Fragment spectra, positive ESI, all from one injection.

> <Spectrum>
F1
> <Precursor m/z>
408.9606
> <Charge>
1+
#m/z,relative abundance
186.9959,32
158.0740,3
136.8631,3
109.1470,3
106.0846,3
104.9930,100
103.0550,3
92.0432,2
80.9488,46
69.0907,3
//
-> Reads as salt cluster ion (C8H12O8ClNa6+). (p = 0.95). Retention 1.2 min.

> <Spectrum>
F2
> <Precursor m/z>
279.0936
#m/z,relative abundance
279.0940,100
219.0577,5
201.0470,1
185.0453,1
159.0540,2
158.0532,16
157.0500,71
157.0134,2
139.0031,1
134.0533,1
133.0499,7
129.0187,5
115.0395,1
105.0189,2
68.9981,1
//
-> Best ion formula, uncertain: C18H16OP+. Retention 0.8 min.

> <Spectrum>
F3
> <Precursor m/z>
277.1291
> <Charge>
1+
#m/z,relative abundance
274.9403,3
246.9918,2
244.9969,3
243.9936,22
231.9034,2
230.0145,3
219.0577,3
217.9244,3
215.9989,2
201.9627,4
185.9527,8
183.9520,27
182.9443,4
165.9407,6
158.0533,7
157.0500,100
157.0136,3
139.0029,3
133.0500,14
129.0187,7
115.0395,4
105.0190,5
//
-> [M+H]+ of C12H20O7; probably Triethyl citrate, CCOC(=O)CC(O)(CC(=O)OCC)C(=O)OCC or a near isomer. (p = 0.74). Retention 1.5 min.
Fragment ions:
- 105.0190 = C3H5O4+
Possible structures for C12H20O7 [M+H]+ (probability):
- Triethyl citrate, CCOC(=O)CC(O)(CC(=O)OCC)C(=O)OCC: 0.37
- none of these: 0.63

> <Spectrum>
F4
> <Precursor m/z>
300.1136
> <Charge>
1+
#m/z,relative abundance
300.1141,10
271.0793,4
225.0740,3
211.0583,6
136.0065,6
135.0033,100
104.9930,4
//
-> Best ion formula, uncertain: C12H20NaO7+. What was isolated is the M+1 isotope of that ion. Retention 1.3 min.

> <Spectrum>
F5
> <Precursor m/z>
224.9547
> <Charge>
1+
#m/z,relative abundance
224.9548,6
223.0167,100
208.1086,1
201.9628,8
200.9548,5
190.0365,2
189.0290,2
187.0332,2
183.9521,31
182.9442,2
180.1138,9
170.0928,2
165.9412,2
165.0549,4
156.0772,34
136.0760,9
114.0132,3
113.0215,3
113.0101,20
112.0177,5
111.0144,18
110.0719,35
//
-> No confident match or formula. Retention 1.5 min.

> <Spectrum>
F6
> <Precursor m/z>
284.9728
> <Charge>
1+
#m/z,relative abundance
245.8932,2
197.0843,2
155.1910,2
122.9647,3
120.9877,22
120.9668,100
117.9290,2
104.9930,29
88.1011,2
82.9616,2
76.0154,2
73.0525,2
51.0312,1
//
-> Likely inorganic or metal-containing ion. (p = 0.80). Retention 1.2 min.

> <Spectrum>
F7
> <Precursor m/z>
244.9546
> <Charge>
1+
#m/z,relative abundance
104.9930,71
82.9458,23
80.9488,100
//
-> Likely inorganic or metal-containing ion. (p = 0.80). Retention 1.2 min.

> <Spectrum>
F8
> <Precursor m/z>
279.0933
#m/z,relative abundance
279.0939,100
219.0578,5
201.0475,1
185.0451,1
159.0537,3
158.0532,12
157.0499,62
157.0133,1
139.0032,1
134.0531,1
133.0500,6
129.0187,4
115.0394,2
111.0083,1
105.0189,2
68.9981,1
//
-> Best ion formula, uncertain: C18H16OP+. Retention 0.0 min.

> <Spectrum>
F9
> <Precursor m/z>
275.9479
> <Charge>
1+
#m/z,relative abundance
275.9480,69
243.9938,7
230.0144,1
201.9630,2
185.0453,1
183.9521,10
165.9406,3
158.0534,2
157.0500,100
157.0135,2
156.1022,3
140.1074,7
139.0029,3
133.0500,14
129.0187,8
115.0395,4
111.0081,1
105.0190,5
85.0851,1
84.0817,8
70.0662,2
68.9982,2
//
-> No confident match or formula. Retention 1.5 min.

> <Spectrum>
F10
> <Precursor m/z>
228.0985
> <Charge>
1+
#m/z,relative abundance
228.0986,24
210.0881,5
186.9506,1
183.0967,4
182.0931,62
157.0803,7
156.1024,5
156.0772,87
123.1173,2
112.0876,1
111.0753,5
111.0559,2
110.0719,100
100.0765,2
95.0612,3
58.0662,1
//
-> [M+H]+ of C9H13N3O4; probably 2-(1-carboxyethylamino)-3-(1H-imidazol-5-yl)propanoic acid, CC(NC(Cc1cnc[nH]1)C(=O)O)C(=O)O or a near isomer. Likely class: Carboxylic acids and derivatives. (p = 0.80). Retention 1.4 min.
Fragment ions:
- 110.0719 = C5H8N3+
- 156.0772 = C6H10N3O2+ loss of C3H4O2
- 156.1024 = C8H14NO2+ loss of CN2O2
- 182.0931 = C8H12N3O2+ loss of CH2O2
- 210.0881 = C9H12N3O3+ loss of H2O
- 228.0986 = C9H14N3O4+ precursor

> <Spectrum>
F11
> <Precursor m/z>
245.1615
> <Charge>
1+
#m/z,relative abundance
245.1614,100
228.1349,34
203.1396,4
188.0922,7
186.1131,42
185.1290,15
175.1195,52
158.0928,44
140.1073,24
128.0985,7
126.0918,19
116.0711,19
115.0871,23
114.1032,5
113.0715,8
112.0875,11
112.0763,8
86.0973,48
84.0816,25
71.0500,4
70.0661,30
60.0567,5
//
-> Tentatively C4:0 N-Acyl Arginine, CCCC(=O)NC(CCCNC(=N)N)C(=O)O or a related isomer (C10H20N4O3, [M+H]+). The candidate was generated in silico. Likely class: Carboxylic acids and derivatives. (p = 0.55). Retention 1.5 min.
Fragment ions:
- 70.0661 = C4H8N+
- 71.0500 = C4H7O+
- 84.0816 = C5H10N+
- 86.0973 = C5H12N+
- 112.0763 = C6H10NO+
- 112.0875 = C5H10N3+
- 113.0715 = C5H9N2O+
- 114.1032 = C5H12N3+
- 115.0871 = C5H11N2O+
- 116.0711 = C5H10NO2+
- 126.0918 = C7H12NO+
- 140.1073 = C8H14NO+
- 158.0928 = C6H12N3O2+ loss of C4H9NO
- 175.1195 = C6H15N4O2+ loss of C4H6O
- 185.1290 = C9H17N2O2+ loss of CH4N2O
- 186.1131 = C9H16NO3+ loss of CH5N3
- 203.1396 = C9H19N2O3+ loss of CH2N2
- 228.1349 = C10H18N3O3+ loss of NH3
- 245.1614 = C10H21N4O3+ precursor
Possible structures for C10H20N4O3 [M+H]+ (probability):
- C4:0 N-Acyl Arginine, CCCC(=O)NC(CCCNC(=N)N)C(=O)O (in silico): 0.55
- none of these: 0.45

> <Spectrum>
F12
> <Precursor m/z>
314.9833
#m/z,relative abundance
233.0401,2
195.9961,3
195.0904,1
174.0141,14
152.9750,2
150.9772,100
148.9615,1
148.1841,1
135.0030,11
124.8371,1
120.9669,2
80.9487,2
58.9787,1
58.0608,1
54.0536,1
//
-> Likely inorganic or metal-containing ion. (p = 0.80). Retention 1.3 min.

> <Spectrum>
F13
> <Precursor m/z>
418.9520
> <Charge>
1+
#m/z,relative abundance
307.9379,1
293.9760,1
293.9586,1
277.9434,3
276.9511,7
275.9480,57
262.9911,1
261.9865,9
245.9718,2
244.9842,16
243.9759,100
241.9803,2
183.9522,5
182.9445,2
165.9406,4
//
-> Likely inorganic or metal-containing ion. (p = 0.80). Retention 1.5 min.

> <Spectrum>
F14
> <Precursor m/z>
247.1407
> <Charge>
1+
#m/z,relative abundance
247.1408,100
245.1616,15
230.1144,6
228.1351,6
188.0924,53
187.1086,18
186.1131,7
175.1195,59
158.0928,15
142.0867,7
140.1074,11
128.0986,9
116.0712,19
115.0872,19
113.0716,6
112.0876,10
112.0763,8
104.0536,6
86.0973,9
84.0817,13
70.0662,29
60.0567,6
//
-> Likely formula C9H18N4O4 ([M+H]+, ion C9H19N4O4+). Likely class: Carboxylic acids and derivatives. (p = 0.87). Retention 1.5 min.
Fragment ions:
- 70.0662 = C4H8N+
- 84.0817 = C5H10N+
- 86.0973 = C5H12N+
- 112.0763 = C6H10NO+
- 112.0876 = C5H10N3+
- 113.0716 = C5H9N2O+
- 115.0872 = C5H11N2O+
- 116.0712 = C5H10NO2+
- 140.1074 = C8H14NO+
- 142.0867 = C7H12NO2+
- 158.0928 = C6H12N3O2+ loss of C3H7NO2
- 175.1195 = C6H15N4O2+ loss of C3H4O2
- 187.1086 = C8H15N2O3+ loss of CH4N2O
- 188.0924 = C8H14NO4+ loss of CH5N3
- 230.1144 = C9H16N3O4+ loss of NH3
- 247.1408 = C9H19N4O4+ precursor
Possible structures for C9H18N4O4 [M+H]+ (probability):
- CC(O)C(=O)NC(CCCNC(=N)N)C(=O)O (in silico): 0.19
- none of these: 0.81

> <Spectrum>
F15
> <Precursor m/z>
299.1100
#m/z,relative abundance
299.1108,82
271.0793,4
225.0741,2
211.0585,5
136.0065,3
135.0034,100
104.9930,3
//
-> Best ion formula, uncertain: C12H20NaO7+. This scan alone may not settle the call. Much of the strong signal is not assigned to this ion. Retention 1.3 min.

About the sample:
Source: Homo sapiens
Acquired on: Q Exactive
Treatment: Acetate
Material: cultured cells
Time: 24 h
Data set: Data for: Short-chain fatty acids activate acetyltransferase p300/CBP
